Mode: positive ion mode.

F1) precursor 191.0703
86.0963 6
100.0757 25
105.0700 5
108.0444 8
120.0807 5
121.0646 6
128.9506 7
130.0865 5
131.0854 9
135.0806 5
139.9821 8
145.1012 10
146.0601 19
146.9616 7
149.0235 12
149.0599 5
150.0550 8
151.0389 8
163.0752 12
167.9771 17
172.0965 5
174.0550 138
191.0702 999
Likely calcium adduct ion: CaC5H15N2O3+. RT = 0.6 min

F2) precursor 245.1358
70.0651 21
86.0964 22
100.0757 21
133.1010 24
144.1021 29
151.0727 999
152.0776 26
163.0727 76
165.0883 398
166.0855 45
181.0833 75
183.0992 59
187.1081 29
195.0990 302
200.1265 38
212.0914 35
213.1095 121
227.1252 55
Best ion formula, uncertain: C8H17N6O3+. A better scan would help confirm this. RT = 0.6 min.
Peaks:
- 163.0727 C6H7N6+ (C2H10O3 lost)
- 165.0883 C6H9N6+ (C2H8O3 lost)
- 181.0833 C6H9N6O+ (C2H8O2 lost)
- 183.0992 C6H11N6O+ (C2H6O2 lost)
- 195.0990 C7H11N6O+ (CH6O2 lost)
- 213.1095 C7H13N6O2+ (CH4O lost)
- 227.1252 C8H15N6O2+ (H2O lost)
Candidates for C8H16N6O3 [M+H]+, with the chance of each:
- 0.25 COCNc1nc(NCO)nc(NCOC)n1
- 0.11 COCN(COC)c1nc(N)nc(NCO)n1
- 0.64 other

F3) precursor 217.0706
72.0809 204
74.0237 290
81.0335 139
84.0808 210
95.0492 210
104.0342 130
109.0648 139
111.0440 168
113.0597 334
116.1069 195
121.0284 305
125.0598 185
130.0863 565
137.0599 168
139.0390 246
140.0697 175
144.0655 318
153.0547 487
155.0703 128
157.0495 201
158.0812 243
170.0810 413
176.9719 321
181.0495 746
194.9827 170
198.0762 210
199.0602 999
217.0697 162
Losses from the precursor: H2O to 199.0602, 2 H2O to 181.0495, C2H4O2 to 157.0495, CH2O2 + H2O to 153.0547. By mass alone: 157.0495 C7H9O4+, 155.0703 C8H11O3+, 153.0547 C8H9O3+, 144.0655 C6H10NO3+, 139.0390 C7H7O3+, 137.0599 C8H9O2+, 125.0598 C7H9O2+, 113.0597 C6H9O2+, 111.0440 C6H7O2+, 109.0648 C7H9O+, 95.0492 C6H7O+, 81.0335 C5H5O+, 74.0237 C2H4NO2+. RT = 0.6 min

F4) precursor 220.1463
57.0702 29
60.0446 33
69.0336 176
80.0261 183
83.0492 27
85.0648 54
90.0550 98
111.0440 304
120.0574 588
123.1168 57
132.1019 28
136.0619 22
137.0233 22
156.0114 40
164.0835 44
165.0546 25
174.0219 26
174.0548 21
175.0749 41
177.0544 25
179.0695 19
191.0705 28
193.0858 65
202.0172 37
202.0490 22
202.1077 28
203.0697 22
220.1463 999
Ion C11H23ClNO+, likely [M+H]+ of C11H22ClNO; structure open. RT = 0.6 min.
Peaks:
- 57.0702 C4H9+
- 60.0446 C2H6NO+
- 69.0336 C4H5O+
- 80.0261 C2H7ClN+
- 83.0492 C5H7O+
- 85.0648 C5H9O+
- 120.0574 C5H11ClN+
- 123.1168 C9H15+ (C2H8ClNO lost)
- 164.0835 C7H15ClNO+ (C4H8 lost)
- 220.1463 C11H23ClNO+ (precursor)
Candidates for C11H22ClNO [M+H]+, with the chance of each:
- 0.17 CC1(C)CC(O)CC(C)(C)N1CCCl (in silico)
- 0.83 other

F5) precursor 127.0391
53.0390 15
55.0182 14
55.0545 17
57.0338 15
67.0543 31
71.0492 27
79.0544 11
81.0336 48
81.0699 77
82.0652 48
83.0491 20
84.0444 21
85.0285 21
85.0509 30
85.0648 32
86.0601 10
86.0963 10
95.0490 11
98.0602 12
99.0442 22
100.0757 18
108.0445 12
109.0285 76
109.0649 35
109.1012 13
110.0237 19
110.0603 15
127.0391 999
Losses from the precursor: H2O to 109.0285, CO to 99.0442, C2H2O to 85.0285, CH2O2 to 81.0336. By mass alone: 109.0285 C6H5O2+, 99.0442 C5H7O2+, 95.0490 C6H7O+, 85.0285 C4H5O2+, 83.0491 C5H7O+, 81.0336 C5H5O+, 79.0544 C6H7+, 71.0492 C4H7O+, 67.0543 C5H7+, 57.0338 C3H5O+, 55.0545 C4H7+, 55.0182 C3H3O+, 53.0390 C4H5+. RT = 0.6 min

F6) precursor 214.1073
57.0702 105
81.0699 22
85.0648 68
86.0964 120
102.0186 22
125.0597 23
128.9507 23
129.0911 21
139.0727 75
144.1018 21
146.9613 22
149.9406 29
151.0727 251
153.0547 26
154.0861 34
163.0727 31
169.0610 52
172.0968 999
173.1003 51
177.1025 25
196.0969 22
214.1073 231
Ion C10H16NO4+, likely [M+H]+ of C10H15NO4; structure open. RT = 0.7 min.
Peaks:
- 57.0702 C4H9+
- 85.0648 C5H9O+
- 86.0964 C5H12N+
- 172.0968 C8H14NO3+ (C2H2O lost)
- 214.1073 C10H16NO4+ (precursor)

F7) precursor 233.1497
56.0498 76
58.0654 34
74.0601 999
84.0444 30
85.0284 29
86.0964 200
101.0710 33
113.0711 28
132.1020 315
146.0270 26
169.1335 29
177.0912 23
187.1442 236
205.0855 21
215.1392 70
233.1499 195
Ion C10H21N2O4+, likely [M+H]+ of C10H20N2O4; structure open. RT = 0.6 min.
Peaks:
- 56.0498 C3H6N+
- 74.0601 C3H8NO+
- 86.0964 C5H12N+
- 132.1020 C6H14NO2+
- 187.1442 C9H19N2O2+ (CH2O2 lost)
- 215.1392 C10H19N2O3+ (H2O lost)
- 233.1499 C10H21N2O4+ (precursor)
Candidates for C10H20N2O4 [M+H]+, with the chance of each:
- 0.30 Threonylleucine, CC(C)CC(NC(=O)C(N)C(C)O)C(=O)O
- 0.10 Thr-Ile, CCC(C)C(NC(=O)C(N)C(C)O)C(=O)O
- 0.60 other

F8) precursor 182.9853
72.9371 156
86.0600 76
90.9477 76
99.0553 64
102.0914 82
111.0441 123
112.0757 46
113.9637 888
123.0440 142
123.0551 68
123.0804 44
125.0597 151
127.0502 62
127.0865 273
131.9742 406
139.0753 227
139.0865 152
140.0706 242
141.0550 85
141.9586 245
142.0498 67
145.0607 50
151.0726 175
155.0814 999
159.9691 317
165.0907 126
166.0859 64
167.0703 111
Likely iron adduct ion: FeC5H7N2O2+. A better scan would help confirm this. RT = 0.6 min

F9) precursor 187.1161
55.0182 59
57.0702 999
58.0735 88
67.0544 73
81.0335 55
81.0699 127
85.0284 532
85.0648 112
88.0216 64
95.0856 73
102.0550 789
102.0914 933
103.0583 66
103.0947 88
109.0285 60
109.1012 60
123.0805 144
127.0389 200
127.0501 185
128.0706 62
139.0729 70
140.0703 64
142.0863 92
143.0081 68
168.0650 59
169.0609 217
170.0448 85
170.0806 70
Best ion formula, uncertain: C9H16NO3+. The selected precursor is its M+1 isotope peak. RT = 0.5 min

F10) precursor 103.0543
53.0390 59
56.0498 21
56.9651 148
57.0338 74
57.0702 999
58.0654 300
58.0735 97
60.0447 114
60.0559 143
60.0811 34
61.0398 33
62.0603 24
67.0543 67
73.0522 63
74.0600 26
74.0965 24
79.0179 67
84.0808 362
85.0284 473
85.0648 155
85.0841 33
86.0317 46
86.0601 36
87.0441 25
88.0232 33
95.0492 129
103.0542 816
No annotation. RT = 0.5 min

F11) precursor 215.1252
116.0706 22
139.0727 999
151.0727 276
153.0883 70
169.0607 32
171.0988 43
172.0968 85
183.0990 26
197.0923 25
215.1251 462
[M+H]+ of C7H14N6O2; a weak lead is 2-N,4-N-bis(methoxymethyl)-1,3,5-triazine-2,4,6-triamine, COCNc1nc(N)nc(NCOC)n1 or something close to it. RT = 0.6 min.
Candidates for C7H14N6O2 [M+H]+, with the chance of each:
- 0.30 2-N,2-N-bis(methoxymethyl)-1,3,5-triazine-2,4,6-triamine, COCN(COC)c1nc(N)nc(N)n1
- 0.30 2-N,4-N-bis(methoxymethyl)-1,3,5-triazine-2,4,6-triamine, COCNc1nc(N)nc(NCOC)n1
- 0.40 other

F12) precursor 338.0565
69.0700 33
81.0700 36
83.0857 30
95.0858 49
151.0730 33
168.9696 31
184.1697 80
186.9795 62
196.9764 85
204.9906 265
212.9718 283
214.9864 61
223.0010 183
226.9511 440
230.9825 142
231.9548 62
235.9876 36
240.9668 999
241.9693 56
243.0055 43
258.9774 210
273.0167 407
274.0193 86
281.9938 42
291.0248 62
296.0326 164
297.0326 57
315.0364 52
Likely iron adduct ion: FeC13H18N2O5+. RT = 0.6 min

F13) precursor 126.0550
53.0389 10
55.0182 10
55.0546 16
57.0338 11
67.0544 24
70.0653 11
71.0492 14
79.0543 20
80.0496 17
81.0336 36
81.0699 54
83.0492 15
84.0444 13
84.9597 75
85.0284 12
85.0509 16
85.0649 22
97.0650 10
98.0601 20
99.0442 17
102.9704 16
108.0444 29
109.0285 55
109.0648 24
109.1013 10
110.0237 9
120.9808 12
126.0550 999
Composition C6H8NO2+; not identified further. RT = 0.6 min.
Peaks:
- 53.0389 C4H5+ (C2H3NO2 lost)
- 55.0182 C3H3O+ (C3H5NO lost)
- 55.0546 C4H7+ (C2HNO2 lost)
- 57.0338 C3H5O+ (C3H3NO lost)
- 67.0544 C5H7+ (CHNO2 lost)
- 70.0653 C4H8N+ (C2O2 lost)
- 71.0492 C4H7O+ (C2HNO lost)
- 80.0496 C5H6N+ (CH2O2 lost)
- 81.0336 C5H5O+ (CH3NO lost)
- 83.0492 C5H7O+ (HNCO lost)
- 84.0444 C4H6NO+ (C2H2O lost)
- 85.0284 C4H5O2+ (C2H3N lost)
- 98.0601 C5H8NO+ (CO lost)
- 99.0442 C5H7O2+ (HCN lost)
- 108.0444 C6H6NO+ (H2O lost)
- 109.0285 C6H5O2+ (NH3 lost)
- 110.0237 C5H4NO2+ (CH4 lost)
- 126.0550 C6H8NO2+ (precursor)

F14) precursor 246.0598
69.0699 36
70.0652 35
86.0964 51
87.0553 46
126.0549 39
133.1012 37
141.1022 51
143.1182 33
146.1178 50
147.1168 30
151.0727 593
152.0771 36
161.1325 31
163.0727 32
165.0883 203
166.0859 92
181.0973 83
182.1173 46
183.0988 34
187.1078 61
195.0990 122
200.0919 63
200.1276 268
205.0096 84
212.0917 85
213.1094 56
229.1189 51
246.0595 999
Best ion formula, uncertain: C8H9N5NaO3+. This ion alone may not settle the call. RT = 0.5 min

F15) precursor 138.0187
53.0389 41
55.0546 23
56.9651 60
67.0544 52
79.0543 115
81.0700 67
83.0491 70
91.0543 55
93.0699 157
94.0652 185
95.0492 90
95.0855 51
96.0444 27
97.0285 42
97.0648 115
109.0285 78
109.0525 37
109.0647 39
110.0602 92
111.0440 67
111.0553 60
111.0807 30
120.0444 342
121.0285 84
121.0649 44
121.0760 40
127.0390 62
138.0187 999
Best ion formula, uncertain: C6H4NO3+. May be an in-source fragment. RT = 0.6 min

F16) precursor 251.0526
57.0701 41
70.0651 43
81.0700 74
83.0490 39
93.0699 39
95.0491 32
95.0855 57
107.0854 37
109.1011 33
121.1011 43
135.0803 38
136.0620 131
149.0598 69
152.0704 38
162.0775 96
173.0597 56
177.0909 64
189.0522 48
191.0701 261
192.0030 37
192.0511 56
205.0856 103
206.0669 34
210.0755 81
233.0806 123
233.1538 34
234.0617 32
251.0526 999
By mass alone: 136.0620 C5H6N5+, 95.0855 C7H11+, 95.0491 C6H7O+, 93.0699 C7H9+, 83.0490 C5H7O+, 81.0700 C6H9+, 70.0651 C4H8N+, 57.0701 C4H9+. Possible markers: 136.0620 (protonated adenine), 70.0651 (proline immonium). RT = 0.6 min

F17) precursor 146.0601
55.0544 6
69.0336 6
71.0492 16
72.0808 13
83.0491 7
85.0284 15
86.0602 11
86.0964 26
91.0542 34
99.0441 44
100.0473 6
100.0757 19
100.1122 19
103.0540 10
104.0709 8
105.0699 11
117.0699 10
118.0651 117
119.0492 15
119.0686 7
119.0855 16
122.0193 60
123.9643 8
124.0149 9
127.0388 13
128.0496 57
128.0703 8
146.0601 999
Composition C9H8NO+; not identified further. RT = 0.6 min

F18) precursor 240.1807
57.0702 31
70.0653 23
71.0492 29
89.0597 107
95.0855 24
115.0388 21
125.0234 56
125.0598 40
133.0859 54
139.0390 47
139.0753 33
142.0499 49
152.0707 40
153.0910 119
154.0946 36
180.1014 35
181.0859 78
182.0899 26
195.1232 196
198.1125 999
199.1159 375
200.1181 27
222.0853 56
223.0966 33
Best ion formula, uncertain: C10H26NO5+. A better scan would help confirm this. Much of the strong signal is not assigned to this ion. RT = 0.6 min

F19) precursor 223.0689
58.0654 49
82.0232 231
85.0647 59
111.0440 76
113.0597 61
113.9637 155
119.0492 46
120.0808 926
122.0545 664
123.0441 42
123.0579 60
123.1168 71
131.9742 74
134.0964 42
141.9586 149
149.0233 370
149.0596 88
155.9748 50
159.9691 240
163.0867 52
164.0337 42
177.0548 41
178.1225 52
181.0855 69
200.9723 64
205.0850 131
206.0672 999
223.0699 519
Ion C8H12N2NaO4+, likely [M+Na]+ of C8H12N2O4; structure open. This ion alone may not settle the call. RT = 0.6 min.
Peaks:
- 58.0654 C3H8N+
- 85.0647 C5H9O+
- 111.0440 C6H7O2+
- 113.0597 C6H9O2+
- 119.0492 C8H7O+
- 120.0808 C8H10N+
- 123.0441 C7H7O2+
- 149.0233 C8H5O3+ (H7N2NaO lost)
- 164.0337 C8H6NO3+ (H6NNaO lost)
- 206.0672 C8H11N2NaO3+•
- 223.0699 C8H12N2NaO4+ (precursor)

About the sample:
Sample origin: Alternaria
Mass spectrometer: Q Exactive
Material: fungal culture extract
Time: 3 weeks
Extract: ethyl acetate
Method: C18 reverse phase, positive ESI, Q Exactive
Title: Chemical and Genetic Fungal Diversity
Keywords: LCMS, ALTERNARIA
